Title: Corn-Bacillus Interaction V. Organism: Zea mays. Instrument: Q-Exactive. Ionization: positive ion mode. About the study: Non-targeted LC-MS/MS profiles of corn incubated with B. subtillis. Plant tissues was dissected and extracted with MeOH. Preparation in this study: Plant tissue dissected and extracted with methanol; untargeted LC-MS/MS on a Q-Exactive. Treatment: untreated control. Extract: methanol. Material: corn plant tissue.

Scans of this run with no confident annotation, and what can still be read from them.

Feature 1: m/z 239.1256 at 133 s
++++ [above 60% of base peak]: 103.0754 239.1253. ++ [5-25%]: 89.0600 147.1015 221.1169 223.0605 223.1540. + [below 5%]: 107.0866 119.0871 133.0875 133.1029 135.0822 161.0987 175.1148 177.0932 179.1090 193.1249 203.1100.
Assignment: Tentative composition C11H20NaO4+. This spectrum alone may not be enough to confirm it.
Fragment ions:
- 89.0600 C4H9O2+
- 103.0754 C5H11O2+
- 147.1015 C7H15O3+ loss of C4H5NaO
- 239.1253 C11H20NaO4+ precursor

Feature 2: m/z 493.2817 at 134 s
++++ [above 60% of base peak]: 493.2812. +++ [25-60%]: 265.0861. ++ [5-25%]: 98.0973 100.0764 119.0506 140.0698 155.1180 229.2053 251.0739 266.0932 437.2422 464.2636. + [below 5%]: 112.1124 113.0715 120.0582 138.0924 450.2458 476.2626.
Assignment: [M+H]+ of C28H36N4O4; a weak lead is O=C1C2c3cc(ccc3OC2c2ccc(O)cc2)C2CC(O)=NCCCN1CCCCNCCCN2 or something close to it.
Ranked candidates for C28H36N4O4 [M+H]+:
- O=C1C2c3cc(ccc3OC2c2ccc(O)cc2)C2CC(O)=NCCCN1CCCCNCCCN2, p=35%
- O=C1CC2NCCCNCCCCN(CCCN1)C(=O)C=Cc1ccc(O)c(c1)Oc1ccc2cc1, p=12%
- O=C1CC2NCCCNCCCCN(CCCN1)C(=O)C1c3c(cccc32)OC1c1ccc(O)cc1, p=11%
- O=C1CC2NCCCCNCCCN(CCCN1)C(=O)C1c3cc2ccc3OC1c1ccc(O)cc1, p=6%
- none of these, p=36%
Fragment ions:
- 98.0973 C6H12N+
- 100.0764 C5H10NO+
- 112.1124 C7H14N+
- 113.0715 C5H9N2O+
- 138.0924 C8H12NO+
- 140.0698 C7H10NO2+
- 155.1180 C8H15N2O+
- 265.0861 C17H13O3+
- 266.0932 C15H12N3O2+
- 437.2422 C26H33N2O4+ loss of C2H4N2
- 493.2812 C28H37N4O4+ precursor

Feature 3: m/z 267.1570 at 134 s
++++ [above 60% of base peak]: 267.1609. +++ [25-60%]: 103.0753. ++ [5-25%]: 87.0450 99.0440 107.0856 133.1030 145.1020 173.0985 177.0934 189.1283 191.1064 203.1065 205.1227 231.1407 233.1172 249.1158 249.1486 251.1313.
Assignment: Tentative composition C15H23O4+. This scan alone may not settle the call.
Fragment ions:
- 87.0450 C4H7O2+
- 99.0440 C5H7O2+
- 103.0753 C5H11O2+
- 107.0856 C8H11+
- 145.1020 C11H13+
- 189.1283 C13H17O+ loss of C2H6O3
- 191.1064 C12H15O2+ loss of C3H8O2
- 203.1065 C13H15O2+ loss of C2H8O2
- 205.1227 C13H17O2+ loss of C2H6O2
- 233.1172 C14H17O3+ loss of CH6O
- 249.1486 C15H21O3+ loss of H2O
- 267.1609 C15H23O4+ precursor

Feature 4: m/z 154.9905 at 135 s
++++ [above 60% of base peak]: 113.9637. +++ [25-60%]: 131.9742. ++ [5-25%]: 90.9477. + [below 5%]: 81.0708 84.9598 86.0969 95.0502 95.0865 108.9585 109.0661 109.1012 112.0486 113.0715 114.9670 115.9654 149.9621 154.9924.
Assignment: Reads as iron adduct ion (FeC4H7N2O+).

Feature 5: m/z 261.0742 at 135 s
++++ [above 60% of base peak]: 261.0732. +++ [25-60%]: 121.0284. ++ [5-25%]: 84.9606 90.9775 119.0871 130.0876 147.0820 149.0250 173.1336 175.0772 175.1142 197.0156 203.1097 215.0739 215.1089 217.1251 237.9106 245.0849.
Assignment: By mass alone: 130.0876 C6H12NO2+. Formula: undetermined. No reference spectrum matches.

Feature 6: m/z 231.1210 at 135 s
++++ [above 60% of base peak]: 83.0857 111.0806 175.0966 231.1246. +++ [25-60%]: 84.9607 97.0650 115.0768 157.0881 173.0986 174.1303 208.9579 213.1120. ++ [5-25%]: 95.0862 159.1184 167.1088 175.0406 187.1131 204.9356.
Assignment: Ion formula C11H19O5+; adduct and structure open. This scan alone may not settle the call.
Ranked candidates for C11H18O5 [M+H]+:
- 8-(oxiran-2-ylmethoxy)-8-oxooctanoic acid, O=C(O)CCCCCCC(=O)OCC1CO1, p=22%
- O=C1CCCCCCC(=O)OC(CO)CO1 (in silico), p=3%
- none of these, p=75%
Fragment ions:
- 83.0857 C6H11+
- 95.0862 C7H11+
- 97.0650 C6H9O+
- 111.0806 C7H11O+
- 175.0966 C8H15O4+ loss of C3H4O
- 213.1120 C11H17O4+ loss of H2O
- 231.1246 C11H19O5+ precursor

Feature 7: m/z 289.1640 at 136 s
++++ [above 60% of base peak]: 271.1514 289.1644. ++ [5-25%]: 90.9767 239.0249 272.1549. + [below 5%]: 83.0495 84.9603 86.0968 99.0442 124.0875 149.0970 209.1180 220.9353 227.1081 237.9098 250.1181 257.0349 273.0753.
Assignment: Tentative composition C14H25O6+. This spectrum alone may not be enough to confirm it.

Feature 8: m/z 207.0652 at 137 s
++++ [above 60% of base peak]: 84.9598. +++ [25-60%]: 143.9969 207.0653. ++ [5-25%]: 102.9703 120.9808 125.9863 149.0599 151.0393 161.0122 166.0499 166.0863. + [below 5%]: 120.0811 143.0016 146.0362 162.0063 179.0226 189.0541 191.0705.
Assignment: Reads as calcium adduct ion (CaC5H15N2O4+).

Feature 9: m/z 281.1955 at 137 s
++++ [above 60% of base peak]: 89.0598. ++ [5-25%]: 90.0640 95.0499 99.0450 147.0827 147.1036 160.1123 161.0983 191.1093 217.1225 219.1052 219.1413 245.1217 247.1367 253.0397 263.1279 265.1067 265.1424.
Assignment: Tentative composition C13H29O6+.
Fragment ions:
- 89.0598 C4H9O2+
- 95.0499 C6H7O+
- 99.0450 C5H7O2+

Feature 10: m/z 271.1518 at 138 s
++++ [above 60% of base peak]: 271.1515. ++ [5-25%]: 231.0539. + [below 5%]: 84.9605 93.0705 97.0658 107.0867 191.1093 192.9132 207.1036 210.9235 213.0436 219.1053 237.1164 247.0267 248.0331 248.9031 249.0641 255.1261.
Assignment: Tentative composition C12H24NaO5+. Another ion of the same compound would help confirm this.

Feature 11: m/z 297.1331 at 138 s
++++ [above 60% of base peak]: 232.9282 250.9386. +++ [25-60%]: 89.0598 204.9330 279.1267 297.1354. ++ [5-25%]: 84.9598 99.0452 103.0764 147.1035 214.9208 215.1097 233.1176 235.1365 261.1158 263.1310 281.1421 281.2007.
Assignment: Neutral losses: CH2O2 + H2O to 233.1176. By mass alone: 103.0764 C5H11O2+, 99.0452 C5H7O2+, 89.0598 C4H9O2+. Commonly read as 89.0598 (polyethylene glycol unit), though other structures fit. Formula: undetermined. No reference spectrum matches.

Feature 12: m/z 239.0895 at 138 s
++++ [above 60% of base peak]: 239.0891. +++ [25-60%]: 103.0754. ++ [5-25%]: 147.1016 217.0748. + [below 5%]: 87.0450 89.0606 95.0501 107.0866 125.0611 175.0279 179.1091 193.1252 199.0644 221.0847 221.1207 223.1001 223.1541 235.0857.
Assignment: [M+Na]+ of C10H16O5; best candidate, uncertain: Lactone G (AA-DEG), O=C1CCCCC(=O)OCCOCCO1. Another ion of the same compound would help confirm this.
Fragment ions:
- 87.0450 C4H7O2+
- 89.0606 C4H9O2+
- 95.0501 C6H7O+
- 103.0754 C5H11O2+
- 107.0866 C8H11+
- 125.0611 C7H9O2+
- 147.1016 C7H15O3+ loss of C3HNaO2
- 239.0891 C10H16NaO5+ precursor

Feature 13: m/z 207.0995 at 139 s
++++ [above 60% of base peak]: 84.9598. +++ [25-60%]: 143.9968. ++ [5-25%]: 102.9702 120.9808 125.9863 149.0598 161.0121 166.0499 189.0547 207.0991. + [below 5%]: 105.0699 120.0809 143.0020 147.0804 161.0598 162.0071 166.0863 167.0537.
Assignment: Tentative composition C10H16NaO3+. This spectrum alone may not be enough to confirm it. Some main peaks are unassigned, so the spectrum may be mixed.

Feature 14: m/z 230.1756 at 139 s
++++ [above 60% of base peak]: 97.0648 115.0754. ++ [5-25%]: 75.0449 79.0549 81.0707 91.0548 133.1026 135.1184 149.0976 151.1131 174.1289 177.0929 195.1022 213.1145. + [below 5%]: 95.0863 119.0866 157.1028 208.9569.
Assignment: Ion C12H24NO3+, likely [M+NH4]+ of C12H20O3; structure open.
Fragment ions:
- 75.0449 C3H7O2+
- 79.0549 C6H7+
- 81.0707 C6H9+
- 91.0548 C7H7+
- 95.0863 C7H11+
- 97.0648 C6H9O+
- 115.0754 C6H11O2+
- 119.0866 C9H11+
- 151.1131 C10H15O+ loss of C2H9NO2

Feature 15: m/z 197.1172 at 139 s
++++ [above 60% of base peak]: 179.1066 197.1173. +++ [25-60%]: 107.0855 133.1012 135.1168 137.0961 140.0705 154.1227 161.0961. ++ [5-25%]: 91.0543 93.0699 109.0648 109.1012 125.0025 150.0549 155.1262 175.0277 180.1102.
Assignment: [M+H]+ of C11H16O3, probably Loliolide, CC1(C)CC(O)CC2(C)OC(=O)C=C12. Likely class: Benzofurans.
Ranked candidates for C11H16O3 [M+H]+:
- Loliolide, CC1(C)CC(O)CC2(C)OC(=O)C=C12, p=80%
- none of these, p=20%
Fragment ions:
- 91.0543 C7H7+
- 93.0699 C7H9+
- 107.0855 C8H11+ loss of C3H6O3
- 109.0648 C7H9O+ loss of C4H8O2
- 109.1012 C8H13+ loss of C3H4O3
- 133.1012 C10H13+ loss of CH2O2 + H2O
- 135.1168 C10H15+ loss of CH2O3
- 137.0961 C9H13O+ loss of C2H4O2
- 161.0961 C11H13O+ loss of 2 H2O
- 179.1066 C11H15O2+ loss of H2O
- 197.1173 C11H17O3+ precursor

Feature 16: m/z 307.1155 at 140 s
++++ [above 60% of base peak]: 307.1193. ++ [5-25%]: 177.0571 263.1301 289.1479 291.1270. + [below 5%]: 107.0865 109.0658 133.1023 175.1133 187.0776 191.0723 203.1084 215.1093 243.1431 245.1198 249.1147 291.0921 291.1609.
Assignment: By mass alone: 133.1023 C10H13+, 109.0658 C7H9O+, 107.0865 C8H11+. Formula: undetermined. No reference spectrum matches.

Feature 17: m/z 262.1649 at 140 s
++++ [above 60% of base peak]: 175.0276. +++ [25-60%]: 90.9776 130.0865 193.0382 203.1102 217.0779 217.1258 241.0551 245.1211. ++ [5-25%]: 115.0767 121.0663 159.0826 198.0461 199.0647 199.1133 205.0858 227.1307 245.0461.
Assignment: By mass alone: 115.0767 C6H11O2+. Formula: undetermined. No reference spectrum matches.

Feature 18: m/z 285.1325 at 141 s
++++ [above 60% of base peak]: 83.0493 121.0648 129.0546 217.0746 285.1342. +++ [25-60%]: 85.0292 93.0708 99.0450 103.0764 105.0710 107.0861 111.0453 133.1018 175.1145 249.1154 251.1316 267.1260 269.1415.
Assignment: By mass alone: 133.1018 C10H13+, 111.0453 C6H7O2+, 107.0861 C8H11+, 105.0710 C8H9+, 103.0764 C5H11O2+, 99.0450 C5H7O2+, 93.0708 C7H9+, 85.0292 C4H5O2+. Formula: undetermined. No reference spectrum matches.

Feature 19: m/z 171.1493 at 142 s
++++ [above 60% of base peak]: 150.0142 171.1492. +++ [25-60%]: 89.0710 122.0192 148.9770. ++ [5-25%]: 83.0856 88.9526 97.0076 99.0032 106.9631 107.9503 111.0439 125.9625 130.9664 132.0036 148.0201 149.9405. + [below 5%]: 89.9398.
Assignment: Ion formula C9H19N2O+; adduct and structure open. Another ion of the same compound would help confirm this. Some main peaks are unassigned, so the spectrum may be mixed.

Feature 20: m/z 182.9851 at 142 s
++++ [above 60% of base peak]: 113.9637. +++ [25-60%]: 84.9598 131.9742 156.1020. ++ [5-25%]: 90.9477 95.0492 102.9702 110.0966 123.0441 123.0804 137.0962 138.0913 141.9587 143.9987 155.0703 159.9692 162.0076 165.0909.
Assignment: Likely inorganic or metal-containing ion.

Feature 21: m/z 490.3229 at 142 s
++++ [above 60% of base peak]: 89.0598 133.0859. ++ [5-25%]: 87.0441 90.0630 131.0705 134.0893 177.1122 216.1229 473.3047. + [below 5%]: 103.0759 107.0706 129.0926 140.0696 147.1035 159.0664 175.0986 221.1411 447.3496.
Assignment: [M+NH4]+ of C21H44O11, probably COCCOCCOCCOCCOCCOCCOCCOCCOCCOCCO. Likely class: Organooxygen compounds.
Ranked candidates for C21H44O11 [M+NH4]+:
- COCCOCCOCCOCCOCCOCCOCCOCCOCCOCCO, p=71%
- none of these, p=29%
Fragment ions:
- 87.0441 C4H7O2+
- 89.0598 C4H9O2+
- 131.0705 C6H11O3+
- 133.0859 C6H13O3+
- 177.1122 C8H17O4+
- 216.1229 C10H18NO4+

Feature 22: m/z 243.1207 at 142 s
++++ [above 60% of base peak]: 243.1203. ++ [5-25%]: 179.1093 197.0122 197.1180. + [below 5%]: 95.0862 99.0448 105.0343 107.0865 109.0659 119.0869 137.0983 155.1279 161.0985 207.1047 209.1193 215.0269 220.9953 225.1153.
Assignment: By mass alone: 107.0865 C8H11+. Formula: undetermined. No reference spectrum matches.

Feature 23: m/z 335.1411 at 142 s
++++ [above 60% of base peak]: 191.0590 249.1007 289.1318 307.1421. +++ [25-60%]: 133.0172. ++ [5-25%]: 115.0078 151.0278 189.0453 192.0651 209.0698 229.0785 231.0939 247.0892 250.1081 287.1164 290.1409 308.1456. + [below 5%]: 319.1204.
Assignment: Reads as calcium adduct ion (CaC17H24N2ONa+).

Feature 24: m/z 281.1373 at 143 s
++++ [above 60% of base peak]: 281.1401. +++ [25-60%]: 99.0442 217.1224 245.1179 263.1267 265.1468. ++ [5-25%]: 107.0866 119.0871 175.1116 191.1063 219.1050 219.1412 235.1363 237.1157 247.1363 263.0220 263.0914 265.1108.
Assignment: Tentative composition C15H21O5+.

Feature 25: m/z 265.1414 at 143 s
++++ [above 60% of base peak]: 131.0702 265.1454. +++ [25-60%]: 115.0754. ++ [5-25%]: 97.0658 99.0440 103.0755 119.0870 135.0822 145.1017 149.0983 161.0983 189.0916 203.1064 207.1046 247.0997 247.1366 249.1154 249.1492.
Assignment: Ion formula C15H21O4+; adduct and structure open. This scan alone may not settle the call.
